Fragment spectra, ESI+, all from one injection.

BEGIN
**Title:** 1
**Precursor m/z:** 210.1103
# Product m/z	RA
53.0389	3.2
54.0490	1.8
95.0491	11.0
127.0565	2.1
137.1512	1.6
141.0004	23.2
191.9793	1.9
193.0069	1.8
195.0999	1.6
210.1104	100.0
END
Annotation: Ion formula C9H17NNaO3+; adduct and structure open. This ion alone may not settle the call. Elutes at 13 s. Energy setting: 30.

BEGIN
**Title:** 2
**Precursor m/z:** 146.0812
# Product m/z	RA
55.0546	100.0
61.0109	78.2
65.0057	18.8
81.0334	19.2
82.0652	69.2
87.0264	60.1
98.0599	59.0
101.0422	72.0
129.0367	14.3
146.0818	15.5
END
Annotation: Tentatively N-Isobutyrylglycine, CC(C)C(=O)NCC(=O)O or a related isomer (C6H11NO3, [M+H]+). The spectrum may be mixed. Elutes at 13 s. Energy setting: 30.

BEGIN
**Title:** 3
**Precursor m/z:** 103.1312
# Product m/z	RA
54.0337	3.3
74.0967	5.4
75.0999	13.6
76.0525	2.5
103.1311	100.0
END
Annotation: Ion formula C6H16N+; adduct and structure open. What was isolated is the M+1 isotope of that ion. Elutes at 13 s. Energy setting: 30.

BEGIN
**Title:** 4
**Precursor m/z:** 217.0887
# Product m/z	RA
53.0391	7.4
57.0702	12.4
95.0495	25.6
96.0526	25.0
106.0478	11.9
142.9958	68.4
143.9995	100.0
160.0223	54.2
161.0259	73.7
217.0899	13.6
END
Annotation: Reads as magnesium adduct ion (MgC4H16N3O4Na+). Confidence 0.55. Elutes at 13 s. Energy setting: 30.

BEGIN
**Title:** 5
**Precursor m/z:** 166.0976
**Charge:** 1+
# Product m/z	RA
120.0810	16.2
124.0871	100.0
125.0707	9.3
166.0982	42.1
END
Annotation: Ion C8H12N3O+, likely [M+H]+ of C8H11N3O; structure open. Confidence 0.86. Elutes at 14 s. Energy setting: 30.
Assigned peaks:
- 124.0871: C6H10N3+ loss of C2H2O
- 125.0707: C6H9N2O+ loss of C2H3N
- 166.0982: C8H12N3O+ (precursor)

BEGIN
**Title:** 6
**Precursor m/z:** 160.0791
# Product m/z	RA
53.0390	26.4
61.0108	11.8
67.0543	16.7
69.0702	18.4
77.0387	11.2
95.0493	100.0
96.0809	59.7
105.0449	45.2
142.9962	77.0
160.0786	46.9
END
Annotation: Tentatively 6-methylsulfinylhexanenitrile, C[S+]([O-])CCCCCC#N or a related isomer (C7H13NOS, [M+H]+). Confidence 0.51. Elutes at 14 s. Energy setting: 30.
Assigned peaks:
- 53.0390: C4H5+ loss of C3H9NOS
- 61.0108: C2H5S+ loss of C5H9NO
- 67.0543: C5H7+ loss of C2H7NOS
- 69.0702: C5H9+ loss of C2H5NOS
- 77.0387: C6H5+ loss of CH9NOS
- 95.0493: C6H7O+ loss of CH7NS
- 96.0809: C6H10N+ loss of CH4OS
- 160.0786: C7H14NOS+ (precursor)
Possible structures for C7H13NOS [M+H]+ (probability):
- 6-methylsulfinylhexanenitrile, C[S+]([O-])CCCCCC#N: 37%
- 6-(methylthio)hexanenitrile oxide, CSCCCCCC#[N+][O-]: 7%
- none of these: 56%

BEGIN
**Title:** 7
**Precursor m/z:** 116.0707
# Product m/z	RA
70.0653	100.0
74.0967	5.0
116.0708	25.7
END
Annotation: Ion C5H10NO2+, likely [M+H]+ of C5H9NO2; structure open. Confidence 0.78. Elutes at 15 s. Energy setting: 30.
Assigned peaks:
- 70.0653: C4H8N+ loss of CH2O2
- 116.0708: C5H10NO2+ (precursor)
Possible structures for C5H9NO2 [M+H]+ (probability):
- Proline, O=C(O)C1CCCN1: 36%
- none of these: 64%

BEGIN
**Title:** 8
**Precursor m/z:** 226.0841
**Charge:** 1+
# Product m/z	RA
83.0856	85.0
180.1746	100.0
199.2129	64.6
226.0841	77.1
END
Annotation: Ion formula C9H17KNO3+; adduct and structure open. This ion alone may not settle the call. Elutes at 16 s. Energy setting: 30.

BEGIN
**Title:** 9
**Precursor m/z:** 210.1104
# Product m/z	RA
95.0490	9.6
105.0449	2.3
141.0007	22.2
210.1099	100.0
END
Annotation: Ion formula C9H17NNaO3+; adduct and structure open. This ion alone may not settle the call. Elutes at 16 s. Energy setting: 30.

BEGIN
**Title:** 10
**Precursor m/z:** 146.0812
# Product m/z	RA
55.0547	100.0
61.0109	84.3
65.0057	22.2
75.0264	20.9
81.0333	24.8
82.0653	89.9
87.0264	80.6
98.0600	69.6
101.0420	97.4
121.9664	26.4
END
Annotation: Tentatively N-Isobutyrylglycine, CC(C)C(=O)NCC(=O)O or a related isomer (C6H11NO3, [M+H]+). The spectrum may be mixed. Elutes at 16 s. Energy setting: 30.

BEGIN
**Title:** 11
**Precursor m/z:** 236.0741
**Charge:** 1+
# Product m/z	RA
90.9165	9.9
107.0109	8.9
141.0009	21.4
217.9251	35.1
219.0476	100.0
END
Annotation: Tentative composition C12H14NO2S+. Confidence 0.62. Elutes at 16 s. Energy setting: 30.
Assigned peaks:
- 141.0009: C6H5O2S+ loss of C6H9N
- 219.0476: C12H11O2S+ loss of NH3

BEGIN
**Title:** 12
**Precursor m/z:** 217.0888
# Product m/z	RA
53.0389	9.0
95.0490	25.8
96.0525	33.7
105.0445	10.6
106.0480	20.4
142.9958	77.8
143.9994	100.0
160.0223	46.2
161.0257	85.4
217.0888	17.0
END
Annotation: Reads as magnesium adduct ion (MgC4H16N3O4Na+). Confidence 0.55. Elutes at 17 s. Energy setting: 30.

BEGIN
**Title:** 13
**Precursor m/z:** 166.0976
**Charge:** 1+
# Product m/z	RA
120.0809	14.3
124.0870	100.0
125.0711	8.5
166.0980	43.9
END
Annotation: Ion C8H12N3O+, likely [M+H]+ of C8H11N3O; structure open. Confidence 0.86. Elutes at 17 s. Energy setting: 30.
Assigned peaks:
- 124.0870: C6H10N3+ loss of C2H2O
- 125.0711: C6H9N2O+ loss of C2H3N
- 166.0980: C8H12N3O+ (precursor)

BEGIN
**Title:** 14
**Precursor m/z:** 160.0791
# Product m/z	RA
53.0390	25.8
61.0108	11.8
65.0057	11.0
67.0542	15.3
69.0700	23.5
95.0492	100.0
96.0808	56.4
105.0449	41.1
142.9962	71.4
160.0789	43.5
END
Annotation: Tentatively 6-methylsulfinylhexanenitrile, C[S+]([O-])CCCCCC#N or a related isomer (C7H13NOS, [M+H]+). Confidence 0.51. Elutes at 18 s. Energy setting: 30.
Assigned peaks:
- 53.0390: C4H5+ loss of C3H9NOS
- 61.0108: C2H5S+ loss of C5H9NO
- 65.0057: CH5OS+ loss of C6H9N
- 67.0542: C5H7+ loss of C2H7NOS
- 69.0700: C5H9+ loss of C2H5NOS
- 95.0492: C6H7O+ loss of CH7NS
- 96.0808: C6H10N+ loss of CH4OS
- 160.0789: C7H14NOS+ (precursor)
Possible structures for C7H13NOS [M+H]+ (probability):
- 6-methylsulfinylhexanenitrile, C[S+]([O-])CCCCCC#N: 37%
- 6-(methylthio)hexanenitrile oxide, CSCCCCCC#[N+][O-]: 7%
- none of these: 56%

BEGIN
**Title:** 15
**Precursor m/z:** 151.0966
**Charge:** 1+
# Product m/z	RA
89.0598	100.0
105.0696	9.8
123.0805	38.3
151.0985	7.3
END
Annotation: [M+H]+ of C6H14O4; best candidate, uncertain: Triethylene glycol, OCCOCCOCCO. Confidence 0.67. Elutes at 18 s. Energy setting: 30.
Assigned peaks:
- 89.0598: C4H9O2+ loss of C2H6O2
Possible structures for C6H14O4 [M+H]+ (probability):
- Triethylene glycol, OCCOCCOCCO: 67%
- none of these: 33%

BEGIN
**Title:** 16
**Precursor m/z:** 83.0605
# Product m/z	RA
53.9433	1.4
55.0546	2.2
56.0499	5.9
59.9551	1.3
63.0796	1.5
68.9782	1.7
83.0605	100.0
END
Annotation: Ion C4H7N2+, likely [M+H]+ of C4H6N2; structure open. Elutes at 18 s. Energy setting: 30.

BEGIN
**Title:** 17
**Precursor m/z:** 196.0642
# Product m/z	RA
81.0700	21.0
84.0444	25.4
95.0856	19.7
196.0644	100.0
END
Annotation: [M+H]+ of C6H13NO4S, probably MES, O=S(=O)(O)CCN1CCOCC1. This scan alone may not settle the call. Confidence 0.88. The spectrum may be mixed. Elutes at 19 s. Energy setting: 30.
Assigned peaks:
- 81.0700: C6H9+ loss of H5NO4S
- 84.0444: C4H6NO+ loss of C2H8O3S
- 196.0644: C6H14NO4S+ (precursor)
Possible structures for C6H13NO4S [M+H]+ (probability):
- MES, O=S(=O)(O)CCN1CCOCC1: 88%
- none of these: 12%

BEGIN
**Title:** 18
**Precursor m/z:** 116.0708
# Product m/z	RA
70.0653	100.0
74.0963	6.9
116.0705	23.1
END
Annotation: Ion C5H10NO2+, likely [M+H]+ of C5H9NO2; structure open. Class: Carboxylic acids and derivatives. Confidence 0.78. Elutes at 19 s. Energy setting: 30.
Assigned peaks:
- 70.0653: C4H8N+ loss of CH2O2
- 116.0705: C5H10NO2+ (precursor)
Possible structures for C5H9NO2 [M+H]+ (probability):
- Proline, O=C(O)C1CCCN1: 36%
- none of these: 64%

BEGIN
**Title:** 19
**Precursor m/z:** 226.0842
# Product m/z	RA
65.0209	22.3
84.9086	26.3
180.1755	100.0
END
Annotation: Ion formula C9H17KNO3+; adduct and structure open. This ion alone may not settle the call. Elutes at 19 s. Energy setting: 30.

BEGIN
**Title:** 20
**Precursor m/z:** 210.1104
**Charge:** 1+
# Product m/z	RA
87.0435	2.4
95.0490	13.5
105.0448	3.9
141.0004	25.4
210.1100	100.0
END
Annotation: Ion formula C9H17NNaO3+; adduct and structure open. This ion alone may not settle the call. Elutes at 19 s. Energy setting: 30.

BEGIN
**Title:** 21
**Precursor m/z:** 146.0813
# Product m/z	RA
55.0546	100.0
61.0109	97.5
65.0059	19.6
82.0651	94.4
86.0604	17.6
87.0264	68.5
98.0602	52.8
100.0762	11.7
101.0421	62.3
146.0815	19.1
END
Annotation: Tentatively N-Isobutyrylglycine, CC(C)C(=O)NCC(=O)O or a related isomer (C6H11NO3, [M+H]+). Confidence 0.65. The spectrum may be mixed. Elutes at 19 s. Energy setting: 30.
Assigned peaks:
- 55.0546: C4H7+ loss of C2H5NO3
- 82.0651: C5H8N+ loss of CH2O2 + H2O
- 86.0604: C4H8NO+ loss of C2H4O2
- 98.0602: C5H8NO+ loss of CH4O2
- 100.0762: C5H10NO+ loss of CH2O2
- 146.0815: C6H12NO3+ (precursor)
Possible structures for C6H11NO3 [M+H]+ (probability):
- N-Isobutyrylglycine, CC(C)C(=O)NCC(=O)O: 21%
- O=C(O)C1CCC(O)CN1: 4%
- none of these: 75%

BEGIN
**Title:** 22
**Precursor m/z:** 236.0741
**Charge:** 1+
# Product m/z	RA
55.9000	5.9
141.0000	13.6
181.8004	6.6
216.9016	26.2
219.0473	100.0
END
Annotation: Tentative composition C12H14NO2S+. Confidence 0.54. Elutes at 20 s. Energy setting: 30.
Assigned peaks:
- 141.0000: C6H5O2S+ loss of C6H9N
- 219.0473: C12H11O2S+ loss of NH3

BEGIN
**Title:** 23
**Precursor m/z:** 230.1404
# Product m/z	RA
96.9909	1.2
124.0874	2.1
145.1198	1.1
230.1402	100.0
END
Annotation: Ion formula C12H16N5+; adduct and structure open. This scan alone may not settle the call. Elutes at 20 s. Energy setting: 30.

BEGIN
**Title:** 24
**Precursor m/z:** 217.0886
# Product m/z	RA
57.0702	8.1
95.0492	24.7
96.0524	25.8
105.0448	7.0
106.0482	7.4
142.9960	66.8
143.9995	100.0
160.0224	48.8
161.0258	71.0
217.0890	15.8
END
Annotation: Reads as magnesium adduct ion (MgC4H16N3O4Na+). Confidence 0.55. Elutes at 20 s. Energy setting: 30.

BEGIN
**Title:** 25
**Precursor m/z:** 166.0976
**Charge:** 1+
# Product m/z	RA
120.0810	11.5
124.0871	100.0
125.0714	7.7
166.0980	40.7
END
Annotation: Ion C8H12N3O+, likely [M+H]+ of C8H11N3O; structure open. Confidence 0.86. Elutes at 21 s. Energy setting: 30.
Assigned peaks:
- 124.0871: C6H10N3+ loss of C2H2O
- 125.0714: C6H9N2O+ loss of C2H3N
- 166.0980: C8H12N3O+ (precursor)

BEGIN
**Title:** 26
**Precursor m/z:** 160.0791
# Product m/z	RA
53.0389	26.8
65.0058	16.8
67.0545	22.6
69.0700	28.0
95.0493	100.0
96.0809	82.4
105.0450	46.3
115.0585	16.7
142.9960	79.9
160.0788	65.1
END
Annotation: Tentatively 6-methylsulfinylhexanenitrile, C[S+]([O-])CCCCCC#N or a related isomer (C7H13NOS, [M+H]+). Confidence 0.51. Elutes at 21 s. Energy setting: 30.
Assigned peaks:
- 53.0389: C4H5+ loss of C3H9NOS
- 65.0058: CH5OS+ loss of C6H9N
- 67.0545: C5H7+ loss of C2H7NOS
- 69.0700: C5H9+ loss of C2H5NOS
- 95.0493: C6H7O+ loss of CH7NS
- 96.0809: C6H10N+ loss of CH4OS
- 115.0585: C6H11S+ loss of CH3NO
- 160.0788: C7H14NOS+ (precursor)
Possible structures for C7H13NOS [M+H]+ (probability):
- 6-methylsulfinylhexanenitrile, C[S+]([O-])CCCCCC#N: 37%
- 6-(methylthio)hexanenitrile oxide, CSCCCCCC#[N+][O-]: 7%
- none of these: 56%

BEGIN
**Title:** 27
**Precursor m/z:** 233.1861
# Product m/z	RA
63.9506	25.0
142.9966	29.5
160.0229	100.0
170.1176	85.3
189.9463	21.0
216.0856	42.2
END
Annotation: Tentative composition C11H25N2O3+. Some main peaks are unassigned, so the spectrum may be mixed. The spectrum may be mixed. Elutes at 21 s. Energy setting: 30.

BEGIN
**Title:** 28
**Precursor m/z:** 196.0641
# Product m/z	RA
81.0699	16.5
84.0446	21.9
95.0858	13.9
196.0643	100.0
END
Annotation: Ion C6H14NO4S+, likely [M+H]+ of C6H13NO4S; structure open. This scan alone may not settle the call. Confidence 0.79. The spectrum may be mixed. Elutes at 22 s. Energy setting: 30.
Assigned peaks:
- 81.0699: C6H9+ loss of H5NO4S
- 84.0446: C4H6NO+ loss of C2H8O3S
- 196.0643: C6H14NO4S+ (precursor)
Possible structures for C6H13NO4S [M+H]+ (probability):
- MES, O=S(=O)(O)CCN1CCOCC1: 10%
- none of these: 90%

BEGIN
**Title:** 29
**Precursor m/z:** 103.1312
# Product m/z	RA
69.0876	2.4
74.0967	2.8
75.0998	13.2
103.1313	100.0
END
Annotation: Ion formula C6H16N+; adduct and structure open. What was isolated is the M+1 isotope of that ion. Elutes at 22 s. Energy setting: 30.

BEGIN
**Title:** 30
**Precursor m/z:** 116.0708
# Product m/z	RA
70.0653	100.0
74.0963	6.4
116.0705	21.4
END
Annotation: [M+H]+ of C5H9NO2; probably Proline, O=C(O)C1CCCN1 or a near isomer. Class: Carboxylic acids and derivatives. Confidence 0.79. Elutes at 22 s. Energy setting: 30.
Assigned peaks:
- 70.0653: C4H8N+ loss of CH2O2
- 116.0705: C5H10NO2+ (precursor)
Possible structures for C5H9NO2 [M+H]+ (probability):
- Proline, O=C(O)C1CCCN1: 43%
- 2-(prop-1-enylamino)acetic acid, CC=CNCC(=O)O: 3%
- none of these: 54%

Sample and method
Sample origin: Arabidopsis thaliana
Mass spectrometer: Thermo Q Exactive HF hybrid Orbitrap
Sample: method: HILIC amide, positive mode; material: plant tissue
Project: Arabidopsis Nit1 knockout metabolomics
Accession: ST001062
